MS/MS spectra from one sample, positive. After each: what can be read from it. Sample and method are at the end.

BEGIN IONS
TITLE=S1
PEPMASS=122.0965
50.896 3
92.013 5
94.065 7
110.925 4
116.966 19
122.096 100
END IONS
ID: Best ion formula, uncertain: C8H12N+. This scan alone may not settle the call. Elutes at 14.3 min.

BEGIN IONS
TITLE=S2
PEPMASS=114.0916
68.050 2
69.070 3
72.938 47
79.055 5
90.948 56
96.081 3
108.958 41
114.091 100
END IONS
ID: Best ion formula, uncertain: C6H12NO+. Some main peaks are unassigned, so the spectrum may be mixed. Elutes at 14.4 min.

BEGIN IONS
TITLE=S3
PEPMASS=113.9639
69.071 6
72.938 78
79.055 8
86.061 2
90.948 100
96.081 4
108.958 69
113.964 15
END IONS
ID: Reads as iron adduct ion (FeC2H4NO+). Elutes at 14.6 min.

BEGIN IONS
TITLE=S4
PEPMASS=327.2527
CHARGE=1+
57.071 100 C4H9+
61.053 5
109.101 14 C8H13+
127.112 33 C8H15O+
327.252 36 precursor
END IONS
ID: Best ion formula, uncertain: C19H35O4+. Elutes at 14.5 min.

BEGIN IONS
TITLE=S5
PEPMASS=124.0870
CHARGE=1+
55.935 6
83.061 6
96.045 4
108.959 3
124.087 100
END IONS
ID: Best ion formula, uncertain: C6H10N3+. This scan alone may not settle the call. Elutes at 14.6 min.

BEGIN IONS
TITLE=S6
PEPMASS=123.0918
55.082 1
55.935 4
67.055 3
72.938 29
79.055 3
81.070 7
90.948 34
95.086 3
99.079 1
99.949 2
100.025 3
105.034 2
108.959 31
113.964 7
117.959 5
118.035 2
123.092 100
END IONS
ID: Best ion formula, uncertain: C7H11N2+. This spectrum alone may not be enough to confirm it. Elutes at 14.6 min.

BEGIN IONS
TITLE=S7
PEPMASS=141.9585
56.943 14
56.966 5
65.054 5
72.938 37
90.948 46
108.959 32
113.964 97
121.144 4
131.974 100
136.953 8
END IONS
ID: Reads as inorganic or metal-containing ion. Elutes at 14.5 min.

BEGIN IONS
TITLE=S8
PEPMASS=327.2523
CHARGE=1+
50.059 5
57.071 100 C4H9+
67.055 7 C5H7+
109.101 8 C8H13+
111.046 6
127.112 38 C8H15O+
171.120 7
275.258 8
293.758 7
316.270 7
327.252 37 precursor
END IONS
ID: Best ion formula, uncertain: C19H35O4+. Elutes at 14.3 min.

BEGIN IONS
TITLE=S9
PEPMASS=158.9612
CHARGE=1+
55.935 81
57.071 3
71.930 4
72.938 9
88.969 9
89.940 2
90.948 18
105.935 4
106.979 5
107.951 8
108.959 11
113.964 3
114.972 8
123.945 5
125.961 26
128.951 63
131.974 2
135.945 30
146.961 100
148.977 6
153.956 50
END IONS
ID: Reads as inorganic or metal-containing ion. Elutes at 14.2 min.

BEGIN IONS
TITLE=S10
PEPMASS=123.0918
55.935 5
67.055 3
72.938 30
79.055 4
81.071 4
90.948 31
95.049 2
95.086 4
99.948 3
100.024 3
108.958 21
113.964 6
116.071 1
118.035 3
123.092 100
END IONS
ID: Best ion formula, uncertain: C7H11N2+. This spectrum alone may not be enough to confirm it. Elutes at 14.4 min.

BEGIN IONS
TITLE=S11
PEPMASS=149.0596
105.034 69 C7H5O+
110.070 7
121.029 43 C7H5O2+
149.060 100 precursor
END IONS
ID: Likely formula C9H8O2 ([M+H]+, ion C9H9O2+). Elutes at 14.6 min.
Structure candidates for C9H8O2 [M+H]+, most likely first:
  Vinyl benzoate, C=COC(=O)c1ccccc1 (0.30)
  6,7-didehydro-3,4-dihydro-2H-benzo[b][1,4]dioxepine, c1ccc2c(c#1)OCCCO2 (0.06)
  other (0.64)

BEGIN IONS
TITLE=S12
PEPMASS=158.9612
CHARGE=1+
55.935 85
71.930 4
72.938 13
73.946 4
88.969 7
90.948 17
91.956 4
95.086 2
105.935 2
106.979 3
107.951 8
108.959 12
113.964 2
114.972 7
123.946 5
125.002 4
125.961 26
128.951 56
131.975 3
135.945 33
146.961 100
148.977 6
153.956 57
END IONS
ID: Reads as inorganic or metal-containing ion. Elutes at 14.6 min.

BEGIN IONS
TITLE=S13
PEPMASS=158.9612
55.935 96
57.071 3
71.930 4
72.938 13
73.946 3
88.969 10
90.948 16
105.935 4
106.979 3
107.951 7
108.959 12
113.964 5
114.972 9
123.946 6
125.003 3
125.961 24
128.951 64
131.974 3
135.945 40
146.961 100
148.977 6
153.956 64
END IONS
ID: Reads as inorganic or metal-containing ion. Elutes at 14.4 min.

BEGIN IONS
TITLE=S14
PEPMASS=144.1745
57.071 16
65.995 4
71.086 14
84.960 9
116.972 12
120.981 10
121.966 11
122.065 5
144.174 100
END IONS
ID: The ion is C9H22N+. Elutes at 14.4 min.

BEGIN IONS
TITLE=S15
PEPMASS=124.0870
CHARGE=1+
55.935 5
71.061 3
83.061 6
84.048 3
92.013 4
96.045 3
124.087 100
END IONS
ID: Best ion formula, uncertain: C6H10N3+. This scan alone may not settle the call. Elutes at 14.4 min.

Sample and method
Acquired on: Q Exactive
Method: iterative inclusion list acquisition
Material: sewage sludge
Study: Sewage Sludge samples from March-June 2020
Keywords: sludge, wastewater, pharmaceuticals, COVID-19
